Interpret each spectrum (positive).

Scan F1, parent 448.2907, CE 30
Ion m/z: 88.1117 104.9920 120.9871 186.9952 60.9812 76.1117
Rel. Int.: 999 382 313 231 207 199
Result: The ion is C22H42NO8+. A better scan would help confirm this. Much of the strong signal is not assigned to this ion. The spectrum may be mixed. RT = 1583 s

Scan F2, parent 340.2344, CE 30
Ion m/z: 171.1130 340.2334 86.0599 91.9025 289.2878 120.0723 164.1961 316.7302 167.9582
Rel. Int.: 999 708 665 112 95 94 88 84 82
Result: By mass alone: 171.1130 C8H15N2O2+, 86.0599 C4H8NO+. Candidate ion formulas, none certain: C16H30N5O3+ (50% of fragment height). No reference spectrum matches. RT = 1583 s

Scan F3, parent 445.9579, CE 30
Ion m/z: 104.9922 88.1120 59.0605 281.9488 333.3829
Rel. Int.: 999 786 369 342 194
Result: By mass alone: 88.1120 C5H14N+, 59.0605 C2H7N2+. No confident formula. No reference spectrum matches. The spectrum may be mixed. RT = 1583 s

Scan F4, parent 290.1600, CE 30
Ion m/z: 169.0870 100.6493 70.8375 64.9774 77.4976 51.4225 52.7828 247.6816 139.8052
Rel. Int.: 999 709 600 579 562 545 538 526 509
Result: The ion is C13H24NO6+. A better scan would help confirm this. Much of the strong signal is not assigned to this ion. The spectrum may be mixed. RT = 1583 s

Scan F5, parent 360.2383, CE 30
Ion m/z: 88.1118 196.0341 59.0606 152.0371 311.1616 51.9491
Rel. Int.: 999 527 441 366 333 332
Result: Ion formula probably C18H34NO6+. A better scan would help confirm this. Much of the strong signal is not assigned to this ion. The spectrum may be mixed. RT = 1584 s

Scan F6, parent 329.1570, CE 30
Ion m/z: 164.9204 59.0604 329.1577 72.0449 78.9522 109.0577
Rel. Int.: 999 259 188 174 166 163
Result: Ion formula probably C14H26NaO7+. Another ion of the same compound would help confirm this. Much of the strong signal is not assigned to this ion. RT = 1584 s

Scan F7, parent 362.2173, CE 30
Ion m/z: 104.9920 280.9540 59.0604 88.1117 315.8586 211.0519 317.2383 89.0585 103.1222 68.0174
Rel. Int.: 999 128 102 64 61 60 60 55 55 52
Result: By mass alone: 88.1117 C5H14N+, 59.0604 C2H7N2+. No confident formula. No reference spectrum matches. The spectrum may be mixed. RT = 1584 s

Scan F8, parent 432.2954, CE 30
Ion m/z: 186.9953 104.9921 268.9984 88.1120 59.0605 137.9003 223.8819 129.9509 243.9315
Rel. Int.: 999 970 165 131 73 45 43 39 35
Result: By mass alone: 88.1120 C5H14N+, 59.0605 C2H7N2+. No confident formula. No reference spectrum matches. The spectrum may be mixed. RT = 1584 s

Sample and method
Source: Caenorhabditis elegans
Instrument: Thermo Orbitrap ID-X Tribrid
Material: whole worms (day 1 adults)
Time: day 1 adult
Medium: NGM plates with OP50, 51 mM NaCl
Method: positive mode lipidomics, C18
Genotype: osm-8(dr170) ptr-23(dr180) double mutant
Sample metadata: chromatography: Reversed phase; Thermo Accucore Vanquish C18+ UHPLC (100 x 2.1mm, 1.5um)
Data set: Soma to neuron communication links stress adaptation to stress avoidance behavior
